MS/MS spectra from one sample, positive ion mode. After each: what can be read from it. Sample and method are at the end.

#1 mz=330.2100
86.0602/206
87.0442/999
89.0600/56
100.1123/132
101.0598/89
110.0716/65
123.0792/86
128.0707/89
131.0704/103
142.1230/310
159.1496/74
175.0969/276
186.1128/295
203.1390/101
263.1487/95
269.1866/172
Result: Ranked ion formulas (unconfirmed): C17H32NO3S+, score 0.43. Low-mass fragments fit 159.1496 C8H19N2O+, 142.1230 C8H16NO+, 131.0704 C6H11O3+, 128.0707 C6H10NO2+, 110.0716 C5H8N3+, 101.0598 C5H9O2+, 100.1123 C6H14N+, 89.0600 C4H9O2+, 87.0442 C4H7O2+, 86.0602 C4H8NO+. Retention time: 3.1 min.

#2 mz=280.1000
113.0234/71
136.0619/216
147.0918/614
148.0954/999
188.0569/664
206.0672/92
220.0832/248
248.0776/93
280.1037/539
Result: Low-mass fragments fit 136.0619 C5H6N5+, 113.0234 C5H5O3+. Often a marker: 136.0619 (protonated adenine); isomers are possible. Retention time: 3.2 min.

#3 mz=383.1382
81.0450/64 C4H5N2+
113.0417/29 C6H9S+
122.0714/546 C6H8N3+
123.0793/55 C6H9N3+•
150.0660/56 C7H8N3O+
213.1235/39 C10H17N2O3+
216.0695/107 C9H14NO3S+
287.0976/51
291.0201/23
301.1078/24
319.1201/83 C12H21N3O5S+•
320.1067/91 C15H18N3O3S+ loss of CH5NO2
323.1171/132 C14H19N4O3S+ loss of C2H4O2
337.1329/41 C15H21N4O3S+ loss of CH2O2
347.1190/24
351.1168/27
365.1286/44 C16H21N4O4S+ loss of H2O
383.1382/999 precursor
Result: Ion C16H23N4O5S+, likely [M+H]+ of C16H22N4O5S; structure open. Estimated probability 0.77. Retention time: 3.2 min.

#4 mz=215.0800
169.0762/999 C11H9N2+ loss of CH2O2
215.0820/889 precursor
Result: Ion C12H11N2O2+, likely [M+H]+ of C12H10N2O2; structure open. Estimated probability 0.83. Retention time: 3.3 min.

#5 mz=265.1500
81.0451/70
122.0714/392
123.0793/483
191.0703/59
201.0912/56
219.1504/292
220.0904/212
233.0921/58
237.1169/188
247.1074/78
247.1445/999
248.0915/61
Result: Low-mass fragments fit 122.0714 C6H8N3+, 81.0451 C4H5N2+. Retention time: 3.1 min.

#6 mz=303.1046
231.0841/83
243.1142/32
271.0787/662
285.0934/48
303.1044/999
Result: Ranked ion formulas (unconfirmed): C11H20NaO8+, score 0.54. Top candidate: [M+Na]+ of C11H20O8. If C11H20NaO8+: peaks explained: 271.0787 C10H16NaO7+, 231.0841 C8H16NaO6+. Mass differences fit CH4O to 271.0787. Retention time: 3.1 min.

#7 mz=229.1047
81.0703/122 C6H9+
85.0287/35 C4H5O2+
95.0493/146 C6H7O+
95.0854/88 C7H11+
97.0648/76 C6H9O+
105.0700/146 C8H9+
107.0856/45 C8H11+
109.0649/374 C7H9O+
111.0439/160 C6H7O2+
113.0600/35 C6H9O2+
119.0858/73 C9H11+
123.0440/39 C7H7O2+
123.0805/266 C8H11O+
125.0598/67 C7H9O2+
125.0964/42 C8H13O+
133.0649/96 C9H9O+ loss of H9NaO4
135.0806/36 C9H11O+ loss of H7NaO4
137.0599/142 C8H9O2+ loss of CH9NaO3
137.0966/68 C9H13O+ loss of H5NaO4
147.0809/43
151.0394/97
151.0755/198 C9H11O2+ loss of H7NaO3
155.0706/89 C8H11O3+ loss of CH7NaO2
161.0598/38
165.0556/38
165.0914/175
169.0492/37
169.0858/207 C9H13O3+ loss of H5NaO2
179.0350/34
179.0706/180
183.1017/109
193.0860/114
197.0450/80
211.0962/103
211.1264/85
229.1050/999 precursor
Result: Ion C9H18NaO5+, likely [M+Na]+ of C9H18O5; structure open. A better scan would help confirm this. Estimated probability 0.72. Retention time: 3.4 min.

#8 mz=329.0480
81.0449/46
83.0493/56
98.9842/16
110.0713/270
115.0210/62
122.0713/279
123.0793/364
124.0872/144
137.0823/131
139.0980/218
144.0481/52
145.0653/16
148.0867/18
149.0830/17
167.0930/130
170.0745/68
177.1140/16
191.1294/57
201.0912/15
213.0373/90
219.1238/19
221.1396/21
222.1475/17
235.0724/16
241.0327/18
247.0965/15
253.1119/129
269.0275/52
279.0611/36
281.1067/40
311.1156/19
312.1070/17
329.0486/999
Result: Tentative composition C11H14NaO10+. This ion alone may not settle the call. Retention time: 3.1 min.

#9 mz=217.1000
101.0598/89 C5H9O2+
107.0492/43 C7H7O+
111.0442/70 C6H7O2+
123.0806/596 C8H11O+ loss of C4H2N2O
129.0548/54
144.0810/999 C10H10N+ loss of C2H3NO2
217.0979/135 precursor
Result: Tentative composition C12H13N2O2+. Estimated probability 0.85. Retention time: 3.3 min.

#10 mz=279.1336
97.0510/44
130.0654/92 C9H8N+
147.0918/999 C9H11N2+ (*n1cnc2cc(C)c(C)cc21)
247.0724/77
247.1082/93 C13H15N2O3+ loss of CH4O
248.0925/100 C13H14NO4+ loss of CH5N
261.1225/61
279.1306/289
Result: [M+H]+ of C14H18N2O4, probably alpha-ribazole, Cc1cc2ncn(C3OC(CO)C(O)C3O)c2cc1C. Class: Nucleoside and nucleotide analogues. Estimated probability 0.77. Retention time: 3.3 min.
Structure candidates for C14H18N2O4 [M+H]+, most likely first: alpha-ribazole, Cc1cc2ncn(C3OC(CO)C(O)C3O)c2cc1C (0.77); none of these (0.23)

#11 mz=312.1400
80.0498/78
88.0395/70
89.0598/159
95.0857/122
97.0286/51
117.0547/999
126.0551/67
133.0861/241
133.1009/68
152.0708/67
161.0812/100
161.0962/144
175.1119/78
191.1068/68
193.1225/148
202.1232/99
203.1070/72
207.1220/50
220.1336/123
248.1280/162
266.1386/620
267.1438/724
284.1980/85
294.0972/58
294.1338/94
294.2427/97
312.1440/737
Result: Low-mass fragments fit 133.1009 C10H13+, 133.0861 C6H13O3+, 126.0551 C6H8NO2+, 117.0547 C5H9O3+, 97.0286 C5H5O2+, 95.0857 C7H11+, 89.0598 C4H9O2+, 88.0395 C3H6NO2+, 80.0498 C5H6N+. Often a marker: 133.0861 (polyethylene glycol unit), 89.0598 (polyethylene glycol unit); isomers are possible. Retention time: 3.4 min.

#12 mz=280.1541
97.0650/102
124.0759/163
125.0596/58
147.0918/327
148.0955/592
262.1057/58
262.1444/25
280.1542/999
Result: The ion is C15H22NO4+. A better scan would help confirm this. Retention time: 3.1 min.

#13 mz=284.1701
89.0599/181 C4H9O2+
117.0548/999 C5H9O3+
133.0861/158 C6H13O3+
161.0812/62
267.1439/210 C11H23O7+ loss of NH3
Result: Tentatively COC(=O)COCCOCCOCCOCCO (C11H22O7, [M+NH4]+). Estimated probability 0.69. Retention time: 3.3 min.
Structure candidates for C11H22O7 [M+NH4]+, most likely first: COC(=O)COCCOCCOCCOCCO (0.69); none of these (0.31)

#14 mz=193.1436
91.0545/62 C7H7+
93.0701/76 C7H9+
95.0492/59 C6H7O+ loss of C3H14O3
99.0805/121 C6H11O+ loss of C3H10O3
105.0700/164 C8H9+ loss of CH12O4
107.9601/61
117.0548/89
117.0912/999 C6H13O2+ loss of C3H8O2
119.0857/118
123.0805/59 C8H11O+ loss of CH10O3
133.0649/185
133.1017/58
147.0806/157
147.1172/56
151.0753/68
165.0910/94
175.0754/85
Result: Ion C9H21O4+, likely [M+H]+ of C9H20O4; structure open. Estimated probability 0.88. Retention time: 3.4 min.

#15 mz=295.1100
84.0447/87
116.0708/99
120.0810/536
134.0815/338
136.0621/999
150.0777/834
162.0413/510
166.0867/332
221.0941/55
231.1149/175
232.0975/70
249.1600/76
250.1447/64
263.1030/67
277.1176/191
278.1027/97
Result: Low-mass fragments fit 166.0867 C9H12NO2+, 162.0413 C6H4N5O+, 150.0777 C6H8N5+, 136.0621 C5H6N5+, 134.0815 C5H12NO3+, 120.0810 C8H10N+, 116.0708 C5H10NO2+, 84.0447 C4H6NO+. Often a marker: 136.0621 (protonated adenine), 120.0810 (phenylalanine immonium); isomers are possible. Retention time: 3.1 min.

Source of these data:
Organism: Pseudo-nitzschia delicatissima
MS platform: Q-Exactive
Study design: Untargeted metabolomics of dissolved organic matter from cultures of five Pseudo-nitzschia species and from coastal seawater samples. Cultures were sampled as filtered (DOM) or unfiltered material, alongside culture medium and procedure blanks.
Material: culture dissolved organic matter
Extract: unfiltered
Data set: Pseudonitzschia Metabolomes
Accession: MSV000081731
